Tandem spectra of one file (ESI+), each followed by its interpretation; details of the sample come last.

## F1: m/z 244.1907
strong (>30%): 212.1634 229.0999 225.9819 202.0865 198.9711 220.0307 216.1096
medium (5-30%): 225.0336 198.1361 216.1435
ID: Best ion formula, uncertain: C13H26NO3+. tR 7.3 min.

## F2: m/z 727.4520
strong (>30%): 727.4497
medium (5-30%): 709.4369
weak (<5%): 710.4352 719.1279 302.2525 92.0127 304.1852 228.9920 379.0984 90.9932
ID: Likely formula C41H62N2O9 ([M+H]+, ion C41H63N2O9+). A better scan would help confirm this. tR 7.5 min.
Annotated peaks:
m/z 709.4369 C41H61N2O8+ (H2O lost)
m/z 727.4497 precursor

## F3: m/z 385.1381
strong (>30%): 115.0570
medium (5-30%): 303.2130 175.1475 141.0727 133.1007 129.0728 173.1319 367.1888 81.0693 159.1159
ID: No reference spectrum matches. Tentative formulas, best first: C23H26ClOS+ (score 0.09, explains 67%). Low-mass fragments fit 173.1319 C13H17+, 159.1159 C12H15+, 133.1007 C10H13+, 81.0693 C6H9+. tR 7.3 min.

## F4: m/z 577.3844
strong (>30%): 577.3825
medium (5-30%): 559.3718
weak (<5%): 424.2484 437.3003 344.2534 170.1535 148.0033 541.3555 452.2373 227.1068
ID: Best ion formula, uncertain: C32H53N2O7+. A better scan would help confirm this. tR 6.8 min.
Annotated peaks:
m/z 170.1535 C10H20NO+
m/z 437.3003 C24H41N2O5+ (C8H12O2 lost)
m/z 559.3718 C32H51N2O6+ (H2O lost)
m/z 577.3825 precursor

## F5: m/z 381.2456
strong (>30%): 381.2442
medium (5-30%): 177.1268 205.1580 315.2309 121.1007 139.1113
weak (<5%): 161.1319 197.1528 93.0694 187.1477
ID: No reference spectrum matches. Tentative formulas, best first: C22H37O3S+ (score 0.75, explains 100%). Assuming C22H37O3S+: peaks explained: 315.2309 C21H31O2+, 205.1580 C14H21O+, 197.1528 C12H21O2+, 187.1477 C14H19+, 177.1268 C12H17O+, 161.1319 C12H17+, 139.1113 C9H15O+, 121.1007 C9H13+, 93.0694 C7H9+. tR 6.9 min.

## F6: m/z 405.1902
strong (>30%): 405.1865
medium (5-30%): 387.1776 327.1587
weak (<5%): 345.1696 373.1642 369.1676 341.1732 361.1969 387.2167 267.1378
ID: Likely formula C22H28O7 ([M+H]+, ion C22H29O7+). tR 7.2 min.
Annotated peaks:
m/z 327.1587 C20H23O4+ (C2H6O3 lost)
m/z 341.1732 C21H25O4+ (CH2O2 + H2O lost)
m/z 369.1676 C22H25O5+ (2 H2O lost)
m/z 373.1642 C21H25O6+ (CH4O lost)
m/z 387.1776 C22H27O6+ (H2O lost)
m/z 405.1865 precursor

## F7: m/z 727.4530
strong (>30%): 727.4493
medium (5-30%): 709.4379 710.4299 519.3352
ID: Likely formula C41H62N2O9 ([M+H]+, ion C41H63N2O9+). A better scan would help confirm this. tR 7.3 min.
Annotated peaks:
m/z 709.4379 C41H61N2O8+ (H2O lost)
m/z 727.4493 precursor

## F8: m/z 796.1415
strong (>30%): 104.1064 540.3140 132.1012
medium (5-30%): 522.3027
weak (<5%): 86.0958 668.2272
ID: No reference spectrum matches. Formula: undetermined. Low-mass fragments fit 132.1012 C6H14NO2+, 104.1064 C5H14NO+. Often a marker: 104.1064 (choline); isomers are possible. tR 6.9 min.

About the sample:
Source given for the study: environmental samples
Acquired on: LTQ Orbitrap Elite
Preparation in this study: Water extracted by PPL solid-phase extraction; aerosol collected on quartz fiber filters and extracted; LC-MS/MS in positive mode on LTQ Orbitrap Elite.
Extract: PPL solid-phase extraction
Latitude and longitude as deposited: 32.63 N, 117.14 W
Material: seawater or river water
Method: LC-MS/MS positive mode, LTQ Orbitrap Elite
Setting: surf zone
Study: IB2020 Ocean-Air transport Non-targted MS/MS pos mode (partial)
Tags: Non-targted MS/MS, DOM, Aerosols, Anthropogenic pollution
